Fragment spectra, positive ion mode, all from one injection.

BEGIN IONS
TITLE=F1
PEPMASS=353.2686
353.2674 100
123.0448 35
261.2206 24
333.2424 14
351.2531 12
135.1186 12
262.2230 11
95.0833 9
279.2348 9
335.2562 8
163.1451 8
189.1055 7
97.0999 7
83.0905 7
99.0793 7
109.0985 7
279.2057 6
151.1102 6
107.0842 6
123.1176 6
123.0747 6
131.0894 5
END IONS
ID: Composition C21H37O4+; not identified further. A better scan would help confirm this. Elutes at 7.5 min.

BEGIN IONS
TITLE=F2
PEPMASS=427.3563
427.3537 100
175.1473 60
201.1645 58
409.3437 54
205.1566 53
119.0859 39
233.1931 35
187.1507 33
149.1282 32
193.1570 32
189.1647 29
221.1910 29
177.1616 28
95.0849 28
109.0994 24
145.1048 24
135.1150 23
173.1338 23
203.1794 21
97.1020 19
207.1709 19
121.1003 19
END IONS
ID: Composition C29H47O2+; not identified further. Elutes at 7.5 min.

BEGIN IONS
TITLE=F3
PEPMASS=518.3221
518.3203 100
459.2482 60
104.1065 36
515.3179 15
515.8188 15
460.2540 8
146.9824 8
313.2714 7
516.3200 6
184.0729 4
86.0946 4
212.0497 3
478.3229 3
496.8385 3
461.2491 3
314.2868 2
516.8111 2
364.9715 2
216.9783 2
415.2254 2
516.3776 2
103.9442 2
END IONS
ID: Composition C24H50NNaO7P+; not identified further. Elutes at 7.5 min.

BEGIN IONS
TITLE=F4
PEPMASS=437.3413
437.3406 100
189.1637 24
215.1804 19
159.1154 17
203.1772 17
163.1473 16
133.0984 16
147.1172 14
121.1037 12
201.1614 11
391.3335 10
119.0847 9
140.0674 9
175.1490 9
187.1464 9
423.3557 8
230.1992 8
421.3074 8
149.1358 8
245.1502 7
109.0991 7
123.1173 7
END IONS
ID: Composition C30H45O2+; not identified further. Elutes at 7.6 min.

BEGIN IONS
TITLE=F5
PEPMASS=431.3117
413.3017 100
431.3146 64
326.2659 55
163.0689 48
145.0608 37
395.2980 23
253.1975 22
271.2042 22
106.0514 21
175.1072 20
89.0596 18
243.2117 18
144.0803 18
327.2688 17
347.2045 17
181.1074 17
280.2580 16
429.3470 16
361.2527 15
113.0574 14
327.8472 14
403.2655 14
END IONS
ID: Low-mass fragments fit 144.0803 C10H10N+, 89.0596 C4H9O2+. Elutes at 7.6 min.

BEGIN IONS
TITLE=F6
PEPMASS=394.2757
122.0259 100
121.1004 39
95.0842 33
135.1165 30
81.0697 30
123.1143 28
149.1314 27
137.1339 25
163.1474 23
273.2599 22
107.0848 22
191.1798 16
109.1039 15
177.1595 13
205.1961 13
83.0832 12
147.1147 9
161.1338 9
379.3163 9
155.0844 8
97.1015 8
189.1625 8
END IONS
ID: [M+H]+ of C23H39NO2S; a weak lead is S-geranylgeranyl-cysteine, CC(C)=CCCC(C)=CCCC(C)=CCCC(C)=CCSCC(N)C(=O)O or something close to it. Likely class: Prenol lipids. Elutes at 7.6 min.
Assigned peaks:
  81.0697 = C6H9+
  95.0842 = C7H11+
  97.1015 = C7H13+
  107.0848 = C8H11+
  121.1004 = C9H13+
  122.0259 = C3H8NO2S+
  135.1165 = C10H15+
  149.1314 = C11H17+
  155.0844 = C12H11+
  163.1474 = C12H19+
  189.1625 = C14H21+
  273.2599 = C17H37S+
Possible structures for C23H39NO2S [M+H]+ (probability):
  0.34 S-geranylgeranyl-cysteine, CC(C)=CCCC(C)=CCCC(C)=CCCC(C)=CCSCC(N)C(=O)O
  0.06 CC(C)=CCCC(C)=CCC(C=C(C)CCC=C(C)C)SCC(N)C(=O)O
  0.05 CC(C)=CCCC(C)=CCCC(C)=CCCC(C)=CCNC(CS)C(=O)O
  0.03 CC(C)=CCCC(C)=CCCC(C)=CCCC(C)=CCOC(=O)C(N)CS
  0.52 none of these

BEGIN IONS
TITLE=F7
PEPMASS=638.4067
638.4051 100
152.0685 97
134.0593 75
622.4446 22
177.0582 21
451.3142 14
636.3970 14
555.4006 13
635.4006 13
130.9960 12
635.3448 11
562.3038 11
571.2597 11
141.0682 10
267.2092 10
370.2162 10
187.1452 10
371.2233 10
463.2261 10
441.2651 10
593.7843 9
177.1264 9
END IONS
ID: No confident match or formula. Elutes at 7.6 min.

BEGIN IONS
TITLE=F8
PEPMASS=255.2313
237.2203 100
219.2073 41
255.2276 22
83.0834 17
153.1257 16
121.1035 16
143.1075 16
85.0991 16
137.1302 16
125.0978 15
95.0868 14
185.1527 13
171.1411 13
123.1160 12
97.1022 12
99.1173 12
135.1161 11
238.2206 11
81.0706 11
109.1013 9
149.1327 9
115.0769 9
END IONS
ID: Composition C16H31O2+; not identified further. Elutes at 7.6 min.

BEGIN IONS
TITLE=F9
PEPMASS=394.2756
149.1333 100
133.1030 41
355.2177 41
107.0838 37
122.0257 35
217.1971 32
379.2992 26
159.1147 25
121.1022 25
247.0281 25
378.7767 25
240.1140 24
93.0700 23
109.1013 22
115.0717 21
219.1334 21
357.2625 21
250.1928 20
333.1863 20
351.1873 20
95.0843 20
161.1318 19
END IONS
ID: Composition C23H40NO2S+; not identified further. A better scan would help confirm this. Elutes at 7.7 min.

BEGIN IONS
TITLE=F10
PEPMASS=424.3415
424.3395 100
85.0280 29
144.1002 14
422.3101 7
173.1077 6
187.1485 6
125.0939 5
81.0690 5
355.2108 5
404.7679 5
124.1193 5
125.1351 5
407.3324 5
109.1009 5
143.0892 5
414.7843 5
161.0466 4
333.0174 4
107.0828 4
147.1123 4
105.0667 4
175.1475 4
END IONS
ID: Tentative composition C25H46NO4+. Elutes at 7.7 min.

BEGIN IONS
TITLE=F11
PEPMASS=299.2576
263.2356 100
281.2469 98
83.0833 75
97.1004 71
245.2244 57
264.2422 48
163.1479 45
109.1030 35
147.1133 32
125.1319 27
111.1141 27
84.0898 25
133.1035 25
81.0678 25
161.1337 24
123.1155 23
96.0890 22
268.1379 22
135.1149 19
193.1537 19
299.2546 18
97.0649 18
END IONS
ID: Composition C18H35O3+; not identified further. A better scan would help confirm this. Elutes at 7.7 min.

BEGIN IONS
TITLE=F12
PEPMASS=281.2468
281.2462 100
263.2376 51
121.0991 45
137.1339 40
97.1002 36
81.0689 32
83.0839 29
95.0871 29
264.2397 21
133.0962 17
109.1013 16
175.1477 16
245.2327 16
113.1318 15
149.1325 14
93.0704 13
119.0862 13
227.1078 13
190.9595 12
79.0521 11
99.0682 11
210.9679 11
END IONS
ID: Composition C18H33O2+; not identified further. Elutes at 7.7 min.

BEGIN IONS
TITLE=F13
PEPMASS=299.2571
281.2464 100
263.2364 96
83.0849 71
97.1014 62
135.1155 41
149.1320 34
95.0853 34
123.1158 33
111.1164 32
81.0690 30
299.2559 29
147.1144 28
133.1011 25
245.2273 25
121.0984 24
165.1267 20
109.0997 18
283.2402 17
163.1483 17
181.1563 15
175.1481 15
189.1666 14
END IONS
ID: Composition C18H35O3+; not identified further. Elutes at 7.7 min.
Assigned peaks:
  81.0690 = C6H9+
  83.0849 = C6H11+
  95.0853 = C7H11+
  97.1014 = C7H13+
  109.0997 = C8H13+
  111.1164 = C8H15+
  123.1158 = C9H15+
  133.1011 = C10H13+
  135.1155 = C10H15+
  149.1320 = C11H17+
  163.1483 = C12H19+
  263.2364 = C18H31O+ (loss of 2 H2O)
  281.2464 = C18H33O2+ (loss of H2O)
  299.2559 = C18H35O3+ precursor

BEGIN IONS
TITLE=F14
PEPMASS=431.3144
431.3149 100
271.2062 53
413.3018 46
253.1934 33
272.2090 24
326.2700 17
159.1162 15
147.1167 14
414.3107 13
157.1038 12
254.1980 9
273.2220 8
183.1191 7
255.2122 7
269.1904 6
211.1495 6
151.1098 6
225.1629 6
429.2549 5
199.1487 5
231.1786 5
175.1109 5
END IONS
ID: Tentative composition C27H43O4+. A better scan would help confirm this. Elutes at 7.7 min.

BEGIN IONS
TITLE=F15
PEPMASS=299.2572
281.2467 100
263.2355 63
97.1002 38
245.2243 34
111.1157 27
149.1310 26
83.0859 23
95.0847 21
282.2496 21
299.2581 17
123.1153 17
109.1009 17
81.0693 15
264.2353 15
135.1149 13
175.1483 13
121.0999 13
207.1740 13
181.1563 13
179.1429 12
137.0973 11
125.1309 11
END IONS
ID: Composition C18H35O3+; not identified further. Elutes at 7.7 min.
Assigned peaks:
  81.0693 = C6H9+
  83.0859 = C6H11+
  95.0847 = C7H11+
  97.1002 = C7H13+
  109.1009 = C8H13+
  111.1157 = C8H15+
  121.0999 = C9H13+
  123.1153 = C9H15+
  149.1310 = C11H17+
  263.2355 = C18H31O+ (loss of 2 H2O)
  281.2467 = C18H33O2+ (loss of H2O)
  299.2581 = C18H35O3+ precursor

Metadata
Organism: Mus musculus
Instrument: maXis
Health: autism spectrum disorder model
Study: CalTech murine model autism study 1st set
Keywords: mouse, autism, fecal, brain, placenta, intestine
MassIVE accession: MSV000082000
